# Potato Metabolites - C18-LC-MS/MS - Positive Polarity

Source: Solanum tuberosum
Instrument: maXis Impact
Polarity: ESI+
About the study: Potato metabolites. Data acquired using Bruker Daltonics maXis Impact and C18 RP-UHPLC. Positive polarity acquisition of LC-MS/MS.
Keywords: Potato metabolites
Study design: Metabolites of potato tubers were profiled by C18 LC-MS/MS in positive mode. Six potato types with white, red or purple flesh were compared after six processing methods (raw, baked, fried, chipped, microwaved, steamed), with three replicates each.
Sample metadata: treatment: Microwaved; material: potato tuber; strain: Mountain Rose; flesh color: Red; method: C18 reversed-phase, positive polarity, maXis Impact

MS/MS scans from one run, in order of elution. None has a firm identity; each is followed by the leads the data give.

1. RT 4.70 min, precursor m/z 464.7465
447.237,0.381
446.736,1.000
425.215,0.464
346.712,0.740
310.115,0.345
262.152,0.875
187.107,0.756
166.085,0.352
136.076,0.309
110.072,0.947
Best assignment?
Mass differences fit H2O to 446.736.

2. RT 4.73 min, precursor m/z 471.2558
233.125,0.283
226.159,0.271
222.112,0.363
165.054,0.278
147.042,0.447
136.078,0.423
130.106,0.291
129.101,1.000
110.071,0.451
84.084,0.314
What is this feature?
Unknown.

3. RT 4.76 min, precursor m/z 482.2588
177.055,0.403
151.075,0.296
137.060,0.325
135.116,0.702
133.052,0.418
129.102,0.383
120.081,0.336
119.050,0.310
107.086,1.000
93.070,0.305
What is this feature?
Low-mass fragments fit 120.081 C8H10N+, 107.086 C8H11+, 93.070 C7H9+. Commonly read as 120.081 (phenylalanine immonium), though other structures fit.

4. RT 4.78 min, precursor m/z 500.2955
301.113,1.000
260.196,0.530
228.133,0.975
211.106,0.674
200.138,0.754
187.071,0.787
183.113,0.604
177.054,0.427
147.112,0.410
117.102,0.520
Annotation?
Low-mass fragments fit 147.112 C6H15N2O2+, 117.102 C5H13N2O+.

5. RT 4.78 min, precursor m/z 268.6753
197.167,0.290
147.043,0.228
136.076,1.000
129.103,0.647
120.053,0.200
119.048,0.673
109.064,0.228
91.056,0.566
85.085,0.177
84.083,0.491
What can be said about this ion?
No annotation.

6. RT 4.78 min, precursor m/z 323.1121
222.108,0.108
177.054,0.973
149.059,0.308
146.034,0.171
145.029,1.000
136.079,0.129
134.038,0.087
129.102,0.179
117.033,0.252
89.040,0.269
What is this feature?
Mass differences fit C6H10O4 to 177.054.

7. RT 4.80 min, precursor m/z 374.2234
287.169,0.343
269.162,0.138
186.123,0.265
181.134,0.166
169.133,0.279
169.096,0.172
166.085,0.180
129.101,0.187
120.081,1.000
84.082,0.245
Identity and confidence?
Low-mass fragments fit 120.081 C8H10N+. Commonly read as 120.081 (phenylalanine immonium), though other structures fit.

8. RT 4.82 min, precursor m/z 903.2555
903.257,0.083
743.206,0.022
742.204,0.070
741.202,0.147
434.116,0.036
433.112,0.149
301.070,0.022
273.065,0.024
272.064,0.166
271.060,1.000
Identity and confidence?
Ion C42H47O22+, likely [M]+ of C42H47O22; structure open. Class: Flavonoids. Confidence 0.92.
Ranked candidates: O=C(C=Cc1ccc(O)cc1)OCC1OC(Oc2cc3c(OC4OC(CO)C(O)C(O)C4O)cc(=O)cc-3oc2-c2ccc(O)cc2)C(OC2OC(CO)C(O)C(O)C2O)C(O)C1O as [M+H]+ 5%; O=C(C=Cc1ccc(O)cc1)OCC1OC(OC2C(Oc3cc4c(OC5OC(CO)C(O)C(O)C5O)cc(O)cc4[o+]c3-c3ccc(O)cc3)OC(CO)C(O)C2O)C(O)C(O)C1O as [M]+ 5%; not listed 90%
Peak assignments: 271.060 C15H11O5+; 433.112 C21H21O10+; 741.202 C36H37O17+; 903.257 C42H47O22+ precursor

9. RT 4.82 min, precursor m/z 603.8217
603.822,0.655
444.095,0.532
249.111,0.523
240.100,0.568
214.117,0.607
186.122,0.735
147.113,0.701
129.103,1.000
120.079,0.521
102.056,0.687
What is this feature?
Not annotated.

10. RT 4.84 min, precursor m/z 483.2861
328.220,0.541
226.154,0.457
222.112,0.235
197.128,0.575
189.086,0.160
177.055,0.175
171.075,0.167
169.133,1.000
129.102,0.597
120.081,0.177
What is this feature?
Low-mass fragments fit 120.081 C8H10N+. Commonly read as 120.081 (phenylalanine immonium), though other structures fit.

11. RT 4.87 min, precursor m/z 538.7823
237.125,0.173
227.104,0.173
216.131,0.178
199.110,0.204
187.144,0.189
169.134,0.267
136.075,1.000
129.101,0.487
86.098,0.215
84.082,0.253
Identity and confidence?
Low-mass fragments fit 169.134 C9H17N2O+.

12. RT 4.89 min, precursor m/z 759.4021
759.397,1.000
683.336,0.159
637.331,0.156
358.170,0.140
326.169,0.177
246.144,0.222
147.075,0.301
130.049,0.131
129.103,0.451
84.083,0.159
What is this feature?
Low-mass fragments fit 147.075 C5H11N2O3+, 130.049 C5H8NO3+.

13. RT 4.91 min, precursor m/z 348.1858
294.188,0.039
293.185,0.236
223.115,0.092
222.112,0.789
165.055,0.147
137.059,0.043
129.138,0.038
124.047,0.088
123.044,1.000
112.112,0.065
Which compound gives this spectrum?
Low-mass fragments fit 123.044 C7H7O2+, 112.112 C7H14N+.

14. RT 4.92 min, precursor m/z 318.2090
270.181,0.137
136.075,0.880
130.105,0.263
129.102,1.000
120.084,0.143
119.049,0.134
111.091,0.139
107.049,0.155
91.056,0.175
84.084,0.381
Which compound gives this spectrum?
Low-mass fragments fit 111.091 C6H11N2+.

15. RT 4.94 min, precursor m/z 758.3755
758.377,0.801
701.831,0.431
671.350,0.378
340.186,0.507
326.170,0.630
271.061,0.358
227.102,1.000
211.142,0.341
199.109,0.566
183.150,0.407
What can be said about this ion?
Not annotated.

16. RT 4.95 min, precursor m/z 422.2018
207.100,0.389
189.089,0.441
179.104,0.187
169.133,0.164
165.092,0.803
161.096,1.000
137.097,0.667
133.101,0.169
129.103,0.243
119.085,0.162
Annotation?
Ion C18H32NO10+, likely [M+NH4]+ of C18H28O10; structure open. Confidence 0.80.
Ranked candidates for C18H28O10 [M+NH4]+: CC(=CC=CCC(C)C(CC(=O)O)OC1OC(CO)C(O)C(O)C1O)C(=O)O 22%; CC(=CC=CCC(C)C(O)CC(=O)O)C(=O)OC1OC(CO)C(O)C(O)C1O 20%; not listed 58%
Peak assignments: 119.085 C9H11+; 133.101 C10H13+; 137.097 C9H13O+; 161.096 C11H13O+; 207.100 C12H15O3+

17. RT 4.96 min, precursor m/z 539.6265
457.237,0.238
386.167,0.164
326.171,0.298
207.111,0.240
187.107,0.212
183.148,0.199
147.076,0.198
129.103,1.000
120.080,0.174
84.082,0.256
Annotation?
Low-mass fragments fit 147.076 C5H11N2O3+, 120.080 C8H10N+. Commonly read as 120.080 (phenylalanine immonium), though other structures fit.

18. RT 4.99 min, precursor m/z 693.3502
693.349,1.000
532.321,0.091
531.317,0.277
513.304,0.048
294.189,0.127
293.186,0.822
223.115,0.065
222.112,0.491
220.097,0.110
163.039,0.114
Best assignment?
Likely O=C(C=Cc1ccc(O)c(O)c1)NCCCN(CCCCNCCCNC(=O)CCc1ccc(O)c(O)c1)C(=O)CCc1ccc(O)c(O)c1 (C37H48N4O9, [M+H]+). Confidence 0.74.
Ranked candidates for C37H48N4O9 [M+H]+: O=C(C=Cc1ccc(O)c(O)c1)NCCCN(CCCCNCCCNC(=O)CCc1ccc(O)c(O)c1)C(=O)CCc1ccc(O)c(O)c1 74%; not listed 26%
Peak assignments: 163.039 C9H7O3+ caffeoyl acylium; 220.097 C12H14NO3+; 222.112 C12H16NO3+; 293.186 C16H25N2O3+ (*CCCCNCCCNC(=O)CCc1ccc(O)c(O)c1); 693.349 C37H49N4O9+ precursor

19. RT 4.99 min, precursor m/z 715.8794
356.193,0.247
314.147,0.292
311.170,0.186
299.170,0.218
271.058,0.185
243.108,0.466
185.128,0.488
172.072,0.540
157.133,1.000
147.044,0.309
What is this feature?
Unassigned.

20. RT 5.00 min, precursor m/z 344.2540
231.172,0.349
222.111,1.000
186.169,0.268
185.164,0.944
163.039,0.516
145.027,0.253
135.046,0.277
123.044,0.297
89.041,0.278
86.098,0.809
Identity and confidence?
Ion C17H34N3O4+, likely [M+H]+ of C17H33N3O4; structure open. Much of the strong signal is not assigned to this ion.

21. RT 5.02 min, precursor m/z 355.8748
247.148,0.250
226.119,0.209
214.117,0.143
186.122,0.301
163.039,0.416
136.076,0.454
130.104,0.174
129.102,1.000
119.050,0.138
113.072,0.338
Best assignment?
No annotation.

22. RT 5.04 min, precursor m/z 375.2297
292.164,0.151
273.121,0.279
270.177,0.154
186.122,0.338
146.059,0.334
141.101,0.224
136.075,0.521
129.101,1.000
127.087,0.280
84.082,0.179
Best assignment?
No confident match or formula.

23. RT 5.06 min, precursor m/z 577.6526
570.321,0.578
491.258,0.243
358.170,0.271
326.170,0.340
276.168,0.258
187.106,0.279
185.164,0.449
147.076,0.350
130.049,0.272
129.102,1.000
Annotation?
Low-mass fragments fit 147.076 C5H11N2O3+.

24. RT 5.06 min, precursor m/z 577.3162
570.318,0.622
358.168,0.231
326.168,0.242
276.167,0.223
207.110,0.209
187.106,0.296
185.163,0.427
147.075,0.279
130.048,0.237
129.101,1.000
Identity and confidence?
Not annotated.

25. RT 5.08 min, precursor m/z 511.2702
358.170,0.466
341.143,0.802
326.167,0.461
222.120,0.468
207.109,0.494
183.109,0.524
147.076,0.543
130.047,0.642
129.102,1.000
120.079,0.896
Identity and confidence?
Low-mass fragments fit 147.076 C5H11N2O3+.

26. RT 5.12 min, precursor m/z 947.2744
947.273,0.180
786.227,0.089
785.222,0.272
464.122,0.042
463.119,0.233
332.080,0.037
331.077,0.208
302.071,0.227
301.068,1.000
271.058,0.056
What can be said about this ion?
[M]+ of C44H51O23; a weak lead is COc1cc(C=CC(=O)OC2C(C)OC(OCC3OC(Oc4cc5c(OC6OC(CO)C(O)C(O)C6O)cc(O)cc5[o+]c4-c4ccc(O)c(OC)c4)C(O)C(O)C3O)C(O)C2O)ccc1O or something close to it. Class: Flavonoids. Confidence 0.53.
Ranked candidates for C44H51O23 [M]+: COc1cc(C=CC(=O)OC2C(C)OC(OCC3OC(Oc4cc5c(OC6OC(CO)C(O)C(O)C6O)cc(O)cc5[o+]c4-c4ccc(O)c(OC)c4)C(O)C(O)C3O)C(O)C2O)ccc1O 16%; not listed 84%
Peak assignments: 301.068 C16H13O6+; 463.119 C29H19O6+; 785.222 C38H41O18+; 947.273 C44H51O23+ precursor

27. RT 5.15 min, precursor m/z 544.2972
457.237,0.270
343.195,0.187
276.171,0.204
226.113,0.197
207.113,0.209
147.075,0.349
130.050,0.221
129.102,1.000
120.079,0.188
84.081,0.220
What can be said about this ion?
Low-mass fragments fit 130.050 C5H8NO3+, 84.081 C5H10N+. Commonly read as 84.081 (lysine or pipecolate immonium), though other structures fit.

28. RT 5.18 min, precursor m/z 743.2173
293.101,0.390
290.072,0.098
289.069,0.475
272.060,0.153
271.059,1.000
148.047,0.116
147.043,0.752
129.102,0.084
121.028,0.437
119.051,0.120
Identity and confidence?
Ion C36H39O17+, likely [M+H]+ of C36H38O17; structure open. Confidence 0.84.
Peak assignments: 121.028 C7H5O2+; 147.043 C9H7O2+; 271.059 C15H11O5+; 289.069 C15H13O6+; 293.101 C15H17O6+

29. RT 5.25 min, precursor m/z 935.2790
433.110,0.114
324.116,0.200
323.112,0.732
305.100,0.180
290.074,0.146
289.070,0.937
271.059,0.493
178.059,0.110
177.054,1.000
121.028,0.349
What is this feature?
Ion C43H51O23+, likely [M+H]+ of C43H50O23; structure open. Confidence 0.89.
Ranked candidates for C43H50O23 [M+H]+: COc1cc(C=CC(=O)OC2C(C)OC(OCC3OC(OC4=C(c5ccc(O)c(O)c5)OC5=CC(O)C=C(OC6OC(CO)C(O)C(O)C6O)C5=C4)C(O)C(O)C3O)C(O)C2O)ccc1O (in silico) 16%; not listed 84%
Peak assignments: 121.028 C7H5O2+; 177.054 C10H9O3+; 271.059 C15H11O5+; 289.070 C15H13O6+; 305.100 C16H17O6+; 323.112 C16H19O7+; 433.110 C21H21O10+

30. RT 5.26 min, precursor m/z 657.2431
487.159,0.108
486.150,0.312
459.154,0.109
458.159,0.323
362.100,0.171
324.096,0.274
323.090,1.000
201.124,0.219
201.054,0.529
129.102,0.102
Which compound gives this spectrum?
Best ion formula, uncertain: C36H37N2O10+. Confidence 0.52.
Peak assignments: 201.054 C12H9O3+; 201.124 C9H17N2O3+; 323.090 C19H15O5+; 362.100 C21H16NO5+; 458.159 C27H24NO6+; 459.154 C26H23N2O6+; 486.150 C25H26O10+•; 487.159 C25H27O10+

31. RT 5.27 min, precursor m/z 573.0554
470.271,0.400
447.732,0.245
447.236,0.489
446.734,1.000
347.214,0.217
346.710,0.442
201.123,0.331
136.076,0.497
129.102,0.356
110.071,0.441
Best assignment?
Low-mass fragments fit 136.076 C8H10NO+. Commonly read as 136.076 (tyrosine immonium), though other structures fit.

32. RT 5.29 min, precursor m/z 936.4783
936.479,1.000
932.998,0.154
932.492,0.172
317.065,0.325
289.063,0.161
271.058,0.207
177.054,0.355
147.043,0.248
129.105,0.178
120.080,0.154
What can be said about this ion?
Best ion formula, uncertain: C44H74NO20+. Confidence 0.55.
Peak assignments: 120.080 C8H10N+; 147.043 C9H7O2+; 177.054 C10H9O3+; 271.058 C15H11O5+; 317.065 C16H13O7+; 936.479 C44H74NO20+ precursor

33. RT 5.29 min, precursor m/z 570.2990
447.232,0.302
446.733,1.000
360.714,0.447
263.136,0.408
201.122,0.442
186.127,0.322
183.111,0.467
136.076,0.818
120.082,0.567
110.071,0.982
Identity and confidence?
Low-mass fragments fit 120.082 C8H10N+, 110.071 C5H8N3+. Commonly read as 120.082 (phenylalanine immonium), 110.071 (histidine immonium), though other structures fit.

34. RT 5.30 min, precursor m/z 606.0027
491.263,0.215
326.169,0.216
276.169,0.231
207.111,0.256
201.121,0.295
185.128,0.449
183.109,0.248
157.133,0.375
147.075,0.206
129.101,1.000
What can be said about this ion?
Low-mass fragments fit 147.075 C5H11N2O3+.
